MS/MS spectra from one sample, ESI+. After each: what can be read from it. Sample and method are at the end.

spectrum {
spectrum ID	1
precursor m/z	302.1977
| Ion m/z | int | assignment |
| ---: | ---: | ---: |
| 81.0703 | 5 | C6H9+ |
| 84.0809 | 9 | C5H10N+ |
| 102.0922 | 100 | C5H12NO+ |
| 123.1186 | 40 | C9H15+ |
| 128.1076 | 15 | C7H14NO+ |
| 302.1985 | 12 | C15H28NO5+ (precursor) |
}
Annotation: [M+H]+ of C15H27NO5; best candidate, uncertain: CC1(C)CC(OC(=O)CCC(=O)O)CC(C)(C)N1CCO. RT = 48 s.
Ranked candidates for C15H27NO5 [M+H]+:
- CC1(C)CC(OC(=O)CCC(=O)O)CC(C)(C)N1CCO 0.65
- CC1(C)CC(O)CC(C)(C)N1CCOC(=O)CCC(=O)O 0.05
- CCON1C(C)(C)CC(OC(=O)CCC(=O)O)CC1(C)C 0.04
- CC(O)N1C(C)(C)CC(OC(=O)CCC(=O)O)CC1(C)C 0.03
- something else 0.23

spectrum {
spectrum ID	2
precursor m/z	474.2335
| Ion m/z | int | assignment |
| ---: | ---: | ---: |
| 99.0427 | 4 |  |
| 102.0978 | 4 |  |
| 115.0385 | 9 | C5H7O3+ |
| 123.1183 | 18 | C9H15+ |
| 159.0297 | 6 | C6H7O5+ |
| 159.0679 | 4 |  |
| 203.0565 | 21 | C8H11O6+ |
| 216.1239 | 21 | C10H18NO4+ |
| 220.0872 | 4 |  |
| 260.1139 | 100 | C11H18NO6+ |
| 261.1191 | 12 |  |
| 286.1270 | 7 | C13H20NO6+ |
| 474.2318 | 13 | C22H36NO10+ (precursor) |
}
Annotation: Best ion formula, uncertain: C22H36NO10+. RT = 190 s

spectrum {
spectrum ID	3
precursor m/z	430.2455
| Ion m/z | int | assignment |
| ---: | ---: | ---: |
| 99.0441 | 8 | C5H7O2+ |
| 102.0924 | 4 |  |
| 115.0393 | 13 | C5H7O3+ |
| 123.1184 | 19 | C9H15+ |
| 159.0664 | 26 | C7H11O4+ |
| 160.0701 | 4 |  |
| 176.0925 | 4 | C7H14NO4+ |
| 216.1239 | 100 | C10H18NO4+ |
| 217.1268 | 12 |  |
| 242.1404 | 5 | C12H20NO4+ |
| 430.2440 | 7 | C21H36NO8+ (precursor) |
}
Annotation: Likely COC(=O)CCC(=O)OCCN1C(C)(C)CC(OC(=O)CCC(=O)OC)CC1(C)C (C21H35NO8, [M+H]+). RT = 207 s.
Ranked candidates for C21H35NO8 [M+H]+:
- COC(=O)CCC(=O)OCCN1C(C)(C)CC(OC(=O)CCC(=O)OC)CC1(C)C 0.78
- something else 0.22

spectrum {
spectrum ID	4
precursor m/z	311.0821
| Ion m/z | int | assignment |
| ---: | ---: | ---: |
| 92.0503 | 17 | C6H6N+ |
| 108.0453 | 41 | C6H6NO+ |
| 109.0489 | 3 |  |
| 127.0510 | 5 | C5H7N2O2+ |
| 141.0541 | 3 |  |
| 154.0621 | 10 | C6H8N3O2+ |
| 155.0698 | 7 | C8H11O3+ |
| 156.0125 | 36 | C6H6NO2S+ |
| 156.0779 | 100 | C6H10N3O2+ |
| 157.0804 | 8 |  |
| 173.0591 | 9 |  |
| 218.0242 | 8 | C6H8N3O4S+ |
| 230.0808 | 5 |  |
| 245.1045 | 11 | C12H13N4O2+ |
| 311.0808 | 14 | C12H15N4O4S+ (precursor) |
}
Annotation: Likely Sulfadimethoxine, COc1cc(NS(=O)(=O)c2ccc(N)cc2)nc(OC)n1 (C12H14N4O4S, [M+H]+). Class: Benzene and substituted derivatives. RT = 235 s.
Ranked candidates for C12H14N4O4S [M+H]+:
- Sulfadimethoxine, COc1cc(NS(=O)(=O)c2ccc(N)cc2)nc(OC)n1 0.79
- sulphamoprine, COc1cc(OC)nc(NS(=O)(=O)c2ccc(N)cc2)n1 0.09
- Sulfadoxine, COc1ncnc(NS(=O)(=O)c2ccc(N)cc2)c1OC 0.05
- something else 0.07

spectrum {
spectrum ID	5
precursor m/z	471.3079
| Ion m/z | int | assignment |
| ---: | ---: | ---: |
| 81.0722 | 3 |  |
| 102.0920 | 100 | C5H12NO+ |
| 103.0960 | 5 |  |
| 123.1181 | 23 | C9H15+ |
| 124.1220 | 5 |  |
| 128.1071 | 12 | C7H14NO+ |
| 302.1971 | 4 |  |
| 424.3133 | 4 |  |
| 471.3071 | 25 | C24H43N2O7+ (precursor) |
}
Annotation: Likely formula C24H42N2O7 ([M+H]+, ion C24H43N2O7+). RT = 283 s

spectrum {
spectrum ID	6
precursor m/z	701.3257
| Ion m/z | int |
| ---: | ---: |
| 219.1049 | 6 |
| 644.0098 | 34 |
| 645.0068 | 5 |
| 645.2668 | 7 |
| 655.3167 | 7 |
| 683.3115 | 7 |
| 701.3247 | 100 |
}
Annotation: Losses from the precursor: H2O to 683.3115, CH2O2 to 655.3167, C4H8 to 645.2668. RT = 383 s

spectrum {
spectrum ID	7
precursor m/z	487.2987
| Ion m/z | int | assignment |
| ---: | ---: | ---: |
| 263.0486 | 47 |  |
| 264.0508 | 6 |  |
| 319.1109 | 69 | C17H20O4P+ |
| 320.1151 | 15 |  |
| 375.1732 | 100 | C21H28O4P+ |
| 376.1769 | 24 |  |
| 431.2346 | 9 | C25H36O4P+ |
}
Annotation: [M+H]+ of C29H43O4P; best candidate, uncertain: CC(C)(C)c1cc2c(c(C(C)(C)C)c1)OP(=O)(O)Oc1c(cc(C(C)(C)C)cc1C(C)(C)C)C2. RT = 467 s.
Ranked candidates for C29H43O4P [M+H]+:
- CC(C)(C)c1cc2c(c(C(C)(C)C)c1)OP(=O)(O)Oc1c(cc(C(C)(C)C)cc1C(C)(C)C)C2 0.58
- something else 0.42

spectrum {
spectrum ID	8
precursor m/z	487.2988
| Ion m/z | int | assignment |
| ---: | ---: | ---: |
| 263.0479 | 58 |  |
| 264.0535 | 5 |  |
| 319.1116 | 86 | C17H20O4P+ |
| 320.1160 | 16 |  |
| 375.1740 | 100 | C21H28O4P+ |
| 376.1762 | 32 |  |
| 377.1800 | 5 |  |
| 431.2338 | 12 | C25H36O4P+ |
| 432.2443 | 4 |  |
| 485.1111 | 12 |  |
}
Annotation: [M+H]+ of C29H43O4P; best candidate, uncertain: CC(C)(C)c1cc2c(c(C(C)(C)C)c1)OP(=O)(O)Oc1c(cc(C(C)(C)C)cc1C(C)(C)C)C2. RT = 471 s.
Ranked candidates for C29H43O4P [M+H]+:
- CC(C)(C)c1cc2c(c(C(C)(C)C)c1)OP(=O)(O)Oc1c(cc(C(C)(C)C)cc1C(C)(C)C)C2 0.58
- something else 0.42

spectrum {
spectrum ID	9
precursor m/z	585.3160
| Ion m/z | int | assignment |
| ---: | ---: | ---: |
| 107.0496 | 4 |  |
| 141.0669 | 11 | C6H9N2O2+ |
| 149.0608 | 4 | C9H9O2+ |
| 159.0771 | 100 | C6H11N2O3+ |
| 160.0807 | 9 |  |
| 163.1135 | 5 | C11H15O+ |
| 307.1293 | 51 | C15H19N2O5+ |
| 308.1338 | 10 |  |
| 325.1393 | 8 | C15H21N2O6+ |
| 363.1938 | 5 |  |
| 473.1902 | 6 | C24H29N2O8+ |
}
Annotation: Likely CC(C)(C)c1cc(CCC(=O)OCCNC(=O)C(=O)NCCOC(=O)CCc2ccc(O)c(C(C)(C)C)c2)ccc1O (C32H44N2O8, [M+H]+). RT = 500 s.
Ranked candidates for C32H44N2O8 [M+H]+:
- CC(C)(C)c1cc(CCC(=O)OCCNC(=O)C(=O)NCCOC(=O)CCc2ccc(O)c(C(C)(C)C)c2)ccc1O 0.71
- something else 0.29

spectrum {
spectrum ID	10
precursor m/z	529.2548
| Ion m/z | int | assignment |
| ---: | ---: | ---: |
| 107.0490 | 13 | C7H7O+ |
| 141.0676 | 12 | C6H9N2O2+ |
| 149.0611 | 4 |  |
| 159.0773 | 100 | C6H11N2O3+ |
| 160.0812 | 9 |  |
| 163.1138 | 7 | C11H15O+ |
| 307.1298 | 18 |  |
| 308.1327 | 4 |  |
}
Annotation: Likely formula C28H36N2O8 ([M+H]+, ion C28H37N2O8+). RT = 502 s.
Ranked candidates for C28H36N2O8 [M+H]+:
- CC(C)(C)c1cc(CCC(=O)OCCNC(=O)C(=O)NCCOC(=O)CCc2ccc(O)cc2)ccc1O (in silico) 0.19
- something else 0.81

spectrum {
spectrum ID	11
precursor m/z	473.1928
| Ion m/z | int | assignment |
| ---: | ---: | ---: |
| 107.0503 | 11 | C7H7O+ |
| 108.0520 | 4 |  |
| 141.0648 | 5 | C6H9N2O2+ |
| 159.0770 | 100 | C6H11N2O3+ |
| 160.0802 | 11 |  |
| 251.0407 | 5 |  |
| 308.1365 | 4 | C12H22NO8+ |
}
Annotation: Likely formula C24H28N2O8 ([M+H]+, ion C24H29N2O8+). RT = 502 s.
Ranked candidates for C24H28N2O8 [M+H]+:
- O=C(CCc1ccc(O)cc1)OCCNC(=O)C(=O)NCCOC(=O)CCc1ccc(O)cc1 (in silico) 0.20
- something else 0.80

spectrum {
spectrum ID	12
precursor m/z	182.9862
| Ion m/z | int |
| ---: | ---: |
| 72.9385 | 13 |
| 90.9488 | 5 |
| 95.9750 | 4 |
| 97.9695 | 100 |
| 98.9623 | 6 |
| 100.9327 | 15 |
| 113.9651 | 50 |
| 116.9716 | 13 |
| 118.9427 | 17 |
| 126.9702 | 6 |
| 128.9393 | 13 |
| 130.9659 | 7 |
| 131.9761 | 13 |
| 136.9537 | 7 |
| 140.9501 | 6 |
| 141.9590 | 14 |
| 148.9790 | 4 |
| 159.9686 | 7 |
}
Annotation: Reads as inorganic or metal-containing ion. RT = 743 s

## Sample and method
Instrument: maXis
Sample: method: C18 RP-UHPLC, positive, Bruker maXis Impact; run type: blank
Data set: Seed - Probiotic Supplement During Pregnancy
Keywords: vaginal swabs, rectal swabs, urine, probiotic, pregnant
